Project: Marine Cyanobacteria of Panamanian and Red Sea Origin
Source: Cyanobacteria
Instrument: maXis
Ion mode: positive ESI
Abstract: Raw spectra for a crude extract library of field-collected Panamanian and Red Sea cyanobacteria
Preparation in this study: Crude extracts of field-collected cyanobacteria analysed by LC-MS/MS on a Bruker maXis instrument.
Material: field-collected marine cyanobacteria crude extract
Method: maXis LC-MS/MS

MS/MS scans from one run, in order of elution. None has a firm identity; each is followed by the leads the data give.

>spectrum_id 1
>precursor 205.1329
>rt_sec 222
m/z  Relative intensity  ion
117.0682  5
123.0847  3
159.9771  4
178.1192  39  C9H17NNaO+ loss of HCN
179.1264  12
205.1308  100  C10H18N2NaO+ (precursor)
//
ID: Tentative composition C10H18N2NaO+. A better scan would help confirm this.

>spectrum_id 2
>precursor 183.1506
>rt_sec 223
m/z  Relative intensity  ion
60.9871  3
98.9827  2
100.0808  2
141.9556  2
145.1020  2
156.0706  2
156.1392  100  C9H18NO+ loss of HCN
157.1415  12
158.0735  3
168.1262  2
183.1499  25  C10H19N2O+ (precursor)
//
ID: Likely formula C10H18N2O ([M+H]+, ion C10H19N2O+). A better scan would help confirm this.

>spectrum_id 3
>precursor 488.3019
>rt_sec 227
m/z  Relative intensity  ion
139.0758  8  C8H11O2+
177.1126  6
257.1408  9
293.2272  8
412.2795  5
413.2683  12
414.2759  11
430.2991  5  C26H40NO4+ loss of H3NaO2
452.2761  6
463.9153  8
486.2560  6
486.3171  9
488.2964  100  C26H43NNaO6+ (precursor)
//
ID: Tentative composition C26H43NNaO6+. A better scan would help confirm this.

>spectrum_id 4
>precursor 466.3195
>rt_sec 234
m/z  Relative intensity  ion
157.0999  9  C12H13+
158.0828  16  C7H12NO3+ (*C(C)CCC(=O)NCC(=O)O)
199.1463  20  C15H19+
209.1351  16
213.1653  13  C16H21+
227.1410  24  C16H19O+
319.2426  22  C24H31+
337.2533  26  C24H33O+
338.2539  11
412.2840  100  C26H38NO3+ loss of 3 H2O
413.2885  34
430.2960  45  C26H40NO4+ loss of 2 H2O
431.2981  23
448.3037  12  C26H42NO5+ loss of H2O
//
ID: Likely glycocholic acid, CC(CCC(=O)NCC(=O)O)C1CCC2C3C(O)CC4CC(O)CCC4(C)C3CC(O)C12C (C26H43NO6, [M+H]+). Class: Steroids and steroid derivatives.
Ranked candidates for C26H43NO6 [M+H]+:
- glycocholic acid, CC(CCC(=O)NCC(=O)O)C1CCC2C3C(O)CC4CC(O)CCC4(C)C3CC(O)C12C, p=0.89
- none of these, p=0.11

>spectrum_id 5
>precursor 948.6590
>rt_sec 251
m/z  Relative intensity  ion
337.2530  5  C24H33O+
412.2855  42
413.2884  12
430.2947  19
431.3001  8
448.3079  6  C26H42NO5+
466.3170  13
467.3184  5
483.3439  5
488.2994  100
489.3036  16
504.2633  14
931.6259  12  C52H87N2O12+ loss of NH3
932.6292  7  C51H86N3O12+ loss of CH4
//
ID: Tentative composition C52H90N3O12+. This ion alone may not settle the call.

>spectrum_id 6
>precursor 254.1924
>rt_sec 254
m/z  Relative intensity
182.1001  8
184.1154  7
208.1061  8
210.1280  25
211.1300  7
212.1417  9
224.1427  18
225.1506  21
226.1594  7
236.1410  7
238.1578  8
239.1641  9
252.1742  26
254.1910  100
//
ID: Tentative composition C18H24N+.

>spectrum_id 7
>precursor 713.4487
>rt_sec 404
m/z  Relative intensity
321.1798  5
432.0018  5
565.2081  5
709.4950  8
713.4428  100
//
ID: Tentative composition C36H66NaO12+. This ion alone may not settle the call.

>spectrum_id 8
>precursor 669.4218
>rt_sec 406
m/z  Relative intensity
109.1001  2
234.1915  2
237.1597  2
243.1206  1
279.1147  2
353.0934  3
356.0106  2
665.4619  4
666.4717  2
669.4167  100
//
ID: Tentative composition C34H62NaO11+. This ion alone may not settle the call.

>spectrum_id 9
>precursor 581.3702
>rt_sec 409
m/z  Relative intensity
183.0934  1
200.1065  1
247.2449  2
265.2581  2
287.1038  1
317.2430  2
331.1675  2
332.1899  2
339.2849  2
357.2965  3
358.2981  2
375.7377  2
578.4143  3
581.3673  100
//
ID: Tentative composition C30H54NaO9+. A better scan would help confirm this.

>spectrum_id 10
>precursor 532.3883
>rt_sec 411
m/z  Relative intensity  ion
116.9624  11
147.0780  22
177.1130  19
190.1712  11
230.0379  10
233.1893  13  C16H25O+
279.1564  16  C16H23O4+
403.2452  23
404.2314  17  C19H34NO8+
405.9470  12
515.3595  61  C28H51O8+ loss of NH3
516.3556  41  C27H50NO8+ loss of CH4
517.3617  21
532.3849  100  C28H54NO8+ (precursor)
//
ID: Composition C28H54NO8+; not identified further. Class: Benzene and substituted derivatives. A better scan would help confirm this.

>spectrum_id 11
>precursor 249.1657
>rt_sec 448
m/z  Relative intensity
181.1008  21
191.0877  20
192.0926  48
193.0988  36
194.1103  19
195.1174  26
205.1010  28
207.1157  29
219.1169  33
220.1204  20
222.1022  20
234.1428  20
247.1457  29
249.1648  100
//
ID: Tentative composition C19H21+.

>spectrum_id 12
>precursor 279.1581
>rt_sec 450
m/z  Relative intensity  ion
121.0301  11  C7H5O2+
143.0862  11  C11H11+
149.0232  100  C8H5O3+
150.0266  18
205.0851  9  C12H13O3+ loss of C4H10O
222.0430  8
239.1149  7
246.1087  8
249.0792  7
259.1093  11
261.1254  10
277.1507  10
277.2153  7
279.1555  16
//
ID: Likely formula C16H22O4 ([M+H]+, ion C16H23O4+). Class: Benzene and substituted derivatives.
Ranked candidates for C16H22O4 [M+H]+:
- Dibutyl phthalate, CCCCOC(=O)c1ccccc1C(=O)OCCCC, p=0.29
- Diisobutyl phthalate, CC(C)COC(=O)c1ccccc1C(=O)OCC(C)C, p=0.03
- none of these, p=0.68

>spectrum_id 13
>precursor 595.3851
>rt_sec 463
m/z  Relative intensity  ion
144.0632  2
172.8354  2
199.0941  2  C8H16NaO4+
214.1155  3
259.1538  2
287.1479  2
301.1251  3
325.2268  2
331.2144  3  C17H31O6+
469.2363  2  C22H38NaO9+
509.2704  2  C25H42NaO9+ loss of C6H14
591.4681  2
592.4522  2
595.3818  100  C31H56NaO9+ (precursor)
//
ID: [M+Na]+ of C31H56O9; best candidate, uncertain: CCCCCCCCCc1ccc(OCCOCCOCCOCCOCCOCCOCCOCCO)cc1. This ion alone may not settle the call.

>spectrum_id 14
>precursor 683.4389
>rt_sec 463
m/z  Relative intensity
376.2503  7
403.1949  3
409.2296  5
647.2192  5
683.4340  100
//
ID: Tentative composition C35H64NaO11+. This ion alone may not settle the call.

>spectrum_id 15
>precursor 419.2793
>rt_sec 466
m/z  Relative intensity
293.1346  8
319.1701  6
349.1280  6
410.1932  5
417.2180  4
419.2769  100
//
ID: Tentative composition C23H40NaO5+. This ion alone may not settle the call.

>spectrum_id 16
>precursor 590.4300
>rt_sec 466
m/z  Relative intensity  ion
133.0870  11
291.2379  25
301.1153  11
303.1946  19  C19H27O3+
313.2006  11  C17H29O5+
332.2320  10
333.1803  11
339.1906  10
343.1819  15
447.2529  14
573.3977  44  C31H57O9+ loss of NH3
574.3994  34  C30H56NO9+ loss of CH4
575.4042  13
590.4225  100  C31H60NO9+ (precursor)
//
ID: Tentative composition C31H60NO9+. A better scan would help confirm this.

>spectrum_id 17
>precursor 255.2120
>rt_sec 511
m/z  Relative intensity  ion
119.0853  21  C9H11+
128.0606  19
131.0854  22  C10H11+
142.0768  33
143.0851  27  C11H11+
155.0854  30  C12H11+
157.1019  69  C12H13+ loss of C7H14
159.1160  34  C12H15+ loss of C7H12
171.1163  30  C13H15+ loss of C6H12
185.1322  24  C14H17+ loss of C5H10
199.1473  53  C15H19+ loss of C4H8
213.1634  25  C16H21+ loss of C3H6
253.1991  38
255.2110  100  C19H27+ (precursor)
//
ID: Tentative composition C19H27+.
Ranked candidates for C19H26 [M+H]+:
- C=C1CCCC2(C)c3ccc(C(C)C)cc3CCC12, p=0.20
- none of these, p=0.80

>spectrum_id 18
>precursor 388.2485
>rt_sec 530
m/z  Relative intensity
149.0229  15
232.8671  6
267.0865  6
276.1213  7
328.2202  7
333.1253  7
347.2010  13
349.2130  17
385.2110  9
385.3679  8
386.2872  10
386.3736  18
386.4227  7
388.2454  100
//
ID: Tentative composition C21H35NNaO4+. This ion alone may not settle the call.

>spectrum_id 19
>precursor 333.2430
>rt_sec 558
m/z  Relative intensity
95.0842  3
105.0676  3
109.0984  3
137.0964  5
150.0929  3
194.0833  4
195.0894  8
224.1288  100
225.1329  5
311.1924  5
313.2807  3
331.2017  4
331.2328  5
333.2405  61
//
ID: Tentative composition C21H33O3+. A better scan would help confirm this. Some main peaks are unassigned, so the spectrum may be mixed.

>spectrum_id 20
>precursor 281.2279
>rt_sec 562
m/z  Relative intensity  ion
143.0854  36  C11H11+
145.1004  29  C11H13+
156.0918  28
157.1021  42  C12H13+
159.1160  35  C12H15+
169.1027  43  C13H13+
171.1171  61  C13H15+
183.1176  39  C14H15+ loss of C7H14
185.1315  59  C14H17+ loss of C7H12
197.1324  54  C15H17+ loss of C6H12
211.1529  36
225.1631  38  C17H21+ loss of C4H8
227.1825  31
281.2274  100  C21H29+ (precursor)
//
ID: Tentative composition C21H29+.

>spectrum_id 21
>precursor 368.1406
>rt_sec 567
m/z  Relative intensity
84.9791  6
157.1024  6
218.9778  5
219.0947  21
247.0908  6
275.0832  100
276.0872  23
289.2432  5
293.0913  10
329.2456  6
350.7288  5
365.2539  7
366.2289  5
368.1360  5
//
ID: Likely formula C23H17N3O2 ([M+H]+, ion C23H18N3O2+).
Ranked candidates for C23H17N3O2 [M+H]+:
- O=C(Nc1ccccc1)c1cc2ccccc2c(N=Nc2ccccc2)c1O, p=0.43
- 6-oxo-N,3,4-triphenyl-1H-pyridazine-5-carboxamide, O=C(Nc1ccccc1)c1c(-c2ccccc2)c(-c2ccccc2)n[nH]c1=O, p=0.04
- none of these, p=0.53

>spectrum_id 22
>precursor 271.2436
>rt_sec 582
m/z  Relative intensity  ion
91.0539  14  C7H7+
105.0685  14  C8H9+
119.0809  14
133.1009  29  C10H13+
145.0992  32
157.1020  15  C12H13+
159.1163  56  C12H15+
173.1319  36  C13H17+ loss of C7H14
175.1515  18
185.1317  19  C14H17+ loss of C6H14
187.1464  20  C14H19+ loss of C6H12
201.1639  32  C15H21+ loss of C5H10
269.2265  18
271.2420  100  C20H31+ (precursor)
//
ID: Tentative composition C20H31+.

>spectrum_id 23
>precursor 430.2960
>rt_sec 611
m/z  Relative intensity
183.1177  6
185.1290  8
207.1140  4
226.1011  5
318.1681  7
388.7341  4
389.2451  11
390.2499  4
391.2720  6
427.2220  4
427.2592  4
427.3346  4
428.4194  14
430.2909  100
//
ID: Tentative composition C24H41NNaO4+. This ion alone may not settle the call.

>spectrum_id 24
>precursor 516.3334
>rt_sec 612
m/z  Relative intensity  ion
133.0300  8  C8H5O2+
202.1244  21  C13H16NO+
203.1241  7
230.1199  6  C14H16NO2+
231.0796  6
248.1257  13
299.0620  6
301.2197  9  C20H29O2+
302.2229  6
344.1800  16  C18H27NNaO4+
345.2026  9
404.2055  7  C20H31NNaO6+
457.3177  7
516.3289  100  C28H47NNaO6+ (precursor)
//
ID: Likely formula C28H47NO6 ([M+Na]+, ion C28H47NNaO6+). A better scan would help confirm this.

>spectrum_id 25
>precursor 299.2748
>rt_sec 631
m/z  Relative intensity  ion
131.0853  30  C10H11+
133.1012  25  C10H13+
143.0850  30  C11H11+
145.1008  64  C11H13+
157.1008  52  C12H13+
159.1183  69  C12H15+
171.1183  44  C13H15+
173.1316  59  C13H17+
185.1330  36  C14H17+
187.1481  27  C14H19+
199.1514  19
201.1675  20
297.2574  63
299.2725  100  C22H35+ (precursor)
//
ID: Tentative composition C22H35+.

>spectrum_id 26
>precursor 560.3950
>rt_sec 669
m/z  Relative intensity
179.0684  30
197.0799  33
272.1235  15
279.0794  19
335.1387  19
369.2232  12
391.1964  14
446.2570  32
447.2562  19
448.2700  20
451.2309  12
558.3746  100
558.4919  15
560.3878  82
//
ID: Tentative composition C31H55NNaO6+. A better scan would help confirm this.

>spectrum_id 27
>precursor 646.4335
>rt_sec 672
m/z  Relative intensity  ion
146.1196  11
218.1555  13  C14H20NO+
223.1001  11
235.1291  11  C12H20NaO3+
302.1340  10
362.1535  11  C17H25NNaO6+
415.2661  11
526.3832  13
534.2959  11
586.4050  16  C33H57NNaO6+ loss of C2H4O2
590.4025  11
643.4434  13
644.4081  35
646.4304  100  C35H61NNaO8+ (precursor)
//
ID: Tentative composition C35H61NNaO8+. A better scan would help confirm this.

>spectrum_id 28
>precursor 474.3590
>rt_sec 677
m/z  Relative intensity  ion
107.0493  8  C7H7O+
125.0610  12  C7H9O2+
153.0555  68  C8H9O3+
154.0575  8
171.0659  38  C8H11O4+
305.1728  9  C18H25O4+
362.2256  9
365.1943  10
374.3418  8  C25H44NO+
431.2937  20
471.2813  9
472.3400  9
472.3927  36
474.3553  100  C29H48NO4+ (precursor)
//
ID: Tentative composition C29H48NO4+.

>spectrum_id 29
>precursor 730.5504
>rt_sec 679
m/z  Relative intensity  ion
244.2264  19  C14H30NO2+
276.2323  13  C18H30NO+
292.3010  25  C20H38N+
310.3098  23  C20H40NO+
413.2559  16  C22H37O7+
518.4955  20  C34H64NO2+
536.5033  52  C34H66NO3+
537.5043  18
554.5129  100  C34H68NO4+
555.5195  44  C38H67O2+
556.5253  24  C34H70NO4+
695.5105  13  C40H71O9+ loss of H2O + NH3
713.5214  19  C40H73O10+ loss of NH3
730.5428  26  C40H76NO10+ (precursor)
//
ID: [M+H]+ of C40H75NO10; a weak lead is CCCCCCC=CCCCCCCCCCC(O)C(COC1OC(C(=O)O)C(O)C(O)C1O)NC(=O)C(O)CCCCCCCCCCCC or something close to it. Class: Sphingolipids.
Ranked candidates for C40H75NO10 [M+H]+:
- CCCCCCC=CCCCCCCCCCC(O)C(COC1OC(C(=O)O)C(O)C(O)C1O)NC(=O)C(O)CCCCCCCCCCCC, p=0.61
- none of these, p=0.39
